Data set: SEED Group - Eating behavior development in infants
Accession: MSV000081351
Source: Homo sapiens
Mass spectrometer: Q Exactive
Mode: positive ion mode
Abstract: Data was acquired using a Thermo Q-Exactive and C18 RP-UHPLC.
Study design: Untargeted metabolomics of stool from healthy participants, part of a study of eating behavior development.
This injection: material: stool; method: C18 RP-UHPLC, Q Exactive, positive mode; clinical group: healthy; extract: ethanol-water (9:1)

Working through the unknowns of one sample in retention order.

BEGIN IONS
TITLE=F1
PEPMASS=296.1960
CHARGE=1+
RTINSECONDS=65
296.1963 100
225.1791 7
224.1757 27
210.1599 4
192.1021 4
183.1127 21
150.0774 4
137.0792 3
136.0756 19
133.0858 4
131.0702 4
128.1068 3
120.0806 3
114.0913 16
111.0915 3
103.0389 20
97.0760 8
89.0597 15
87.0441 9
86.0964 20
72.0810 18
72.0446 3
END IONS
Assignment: Ion formula probably C15H26N3O3+. A better scan would help confirm this. (p = 0.73).
Fragment ions: 296.1963 C15H26N3O3+ precursor; 224.1757 C12H22N3O+ (C3H4O2 lost); 210.1599 C11H20N3O+ (C4H6O2 lost); 192.1021 C11H14NO2+; 183.1127 C9H15N2O2+; 136.0756 C8H10NO+; 131.0702 C6H11O3+; 128.1068 C7H14NO+; 120.0806 C8H10N+; 114.0913 C6H12NO+; 111.0915 C6H11N2+; 103.0389 C4H7O3+; 97.0760 C5H9N2+; 87.0441 C4H7O2+; 86.0964 C5H12N+; 72.0810 C4H10N+; 72.0446 C3H6NO+

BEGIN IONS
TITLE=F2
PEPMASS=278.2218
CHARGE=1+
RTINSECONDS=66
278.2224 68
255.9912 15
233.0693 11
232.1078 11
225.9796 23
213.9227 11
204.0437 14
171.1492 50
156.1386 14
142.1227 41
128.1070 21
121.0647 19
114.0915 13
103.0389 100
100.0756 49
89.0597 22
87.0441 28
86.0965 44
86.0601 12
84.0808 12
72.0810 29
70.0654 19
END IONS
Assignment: Small ions: 171.1492 C9H19N2O+, 156.1386 C9H18NO+, 142.1227 C8H16NO+, 128.1070 C7H14NO+, 121.0647 C8H9O+, 114.0915 C6H12NO+, 100.0756 C5H10NO+, 86.0965 C5H12N+, 86.0601 C4H8NO+, 84.0808 C5H10N+, 72.0810 C4H10N+, 70.0654 C4H8N+. Often a marker: 86.0965 (leucine or isoleucine immonium), 70.0654 (proline immonium); isomers are possible.

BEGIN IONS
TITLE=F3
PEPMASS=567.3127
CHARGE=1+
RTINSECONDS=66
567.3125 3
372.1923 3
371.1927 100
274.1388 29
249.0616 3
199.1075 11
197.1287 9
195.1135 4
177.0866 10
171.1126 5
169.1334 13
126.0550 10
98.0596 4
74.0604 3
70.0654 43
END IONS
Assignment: Ion formula probably C26H43N6O8+. Another ion of the same compound would help confirm this. (p = 0.75).
Fragment ions: 567.3125 C26H43N6O8+ precursor; 371.1927 C16H27N4O6+; 274.1388 C11H20N3O5+; 199.1075 C9H15N2O3+; 197.1287 C10H17N2O2+; 177.0866 C6H13N2O4+; 171.1126 C8H15N2O2+; 169.1334 C9H17N2O+; 126.0550 C6H8NO2+; 70.0654 C4H8N+

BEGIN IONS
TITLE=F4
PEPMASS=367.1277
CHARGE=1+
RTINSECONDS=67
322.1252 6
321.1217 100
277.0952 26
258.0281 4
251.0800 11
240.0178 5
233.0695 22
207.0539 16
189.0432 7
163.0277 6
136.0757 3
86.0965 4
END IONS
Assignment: Mass differences fit CH2O2 to 321.1217. Formula candidates: C12H23N4O7S+ (92% of fragment height).

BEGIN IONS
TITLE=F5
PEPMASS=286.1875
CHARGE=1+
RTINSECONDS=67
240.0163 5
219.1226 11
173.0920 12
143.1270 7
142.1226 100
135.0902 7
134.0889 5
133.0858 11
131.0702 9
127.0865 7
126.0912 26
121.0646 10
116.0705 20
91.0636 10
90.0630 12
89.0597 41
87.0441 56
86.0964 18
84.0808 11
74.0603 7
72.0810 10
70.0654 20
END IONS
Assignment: Ion formula probably C12H24N5O3+. Another ion of the same compound would help confirm this. (p = 0.62).
Fragment ions: 173.0920 C7H13N2O3+; 142.1226 C8H16NO+; 131.0702 C6H11O3+; 127.0865 C6H11N2O+; 126.0912 C7H12NO+; 121.0646 C8H9O+; 116.0705 C5H10NO2+; 87.0441 C4H7O2+; 86.0964 C5H12N+; 84.0808 C5H10N+; 74.0603 C3H8NO+; 72.0810 C4H10N+; 70.0654 C4H8N+

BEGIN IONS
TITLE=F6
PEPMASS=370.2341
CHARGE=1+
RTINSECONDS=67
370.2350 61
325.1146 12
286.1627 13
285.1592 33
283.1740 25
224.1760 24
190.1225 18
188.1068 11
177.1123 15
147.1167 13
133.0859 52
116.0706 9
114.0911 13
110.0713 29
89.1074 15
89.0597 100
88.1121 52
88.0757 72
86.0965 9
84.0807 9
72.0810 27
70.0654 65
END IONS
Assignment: Mass differences fit C6H10O4 to 224.1760. Small ions: 147.1167 C11H15+, 116.0706 C5H10NO2+, 110.0713 C5H8N3+, 89.1074 C4H13N2+, 89.0597 C4H9O2+, 88.1121 C5H14N+, 88.0757 C4H10NO+, 86.0965 C5H12N+, 84.0807 C5H10N+, 72.0810 C4H10N+, 70.0654 C4H8N+. Often a marker: 110.0713 (histidine immonium), 89.0597 (polyethylene glycol unit), 70.0654 (proline immonium); isomers are possible.

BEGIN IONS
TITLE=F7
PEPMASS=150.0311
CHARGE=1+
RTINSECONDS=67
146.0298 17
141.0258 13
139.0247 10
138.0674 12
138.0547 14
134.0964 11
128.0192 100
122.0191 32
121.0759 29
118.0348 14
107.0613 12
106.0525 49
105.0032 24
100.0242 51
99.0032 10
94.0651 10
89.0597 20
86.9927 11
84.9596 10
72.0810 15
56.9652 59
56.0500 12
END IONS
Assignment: Small ions: 89.0597 C4H9O2+, 56.0500 C3H6N+. Often a marker: 89.0597 (polyethylene glycol unit); isomers are possible.

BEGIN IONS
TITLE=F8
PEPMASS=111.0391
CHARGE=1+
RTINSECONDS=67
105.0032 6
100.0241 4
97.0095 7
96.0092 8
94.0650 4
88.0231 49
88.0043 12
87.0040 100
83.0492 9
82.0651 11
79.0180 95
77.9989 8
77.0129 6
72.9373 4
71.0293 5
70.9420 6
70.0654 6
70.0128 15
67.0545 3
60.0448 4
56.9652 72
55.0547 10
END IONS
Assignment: Not annotated.
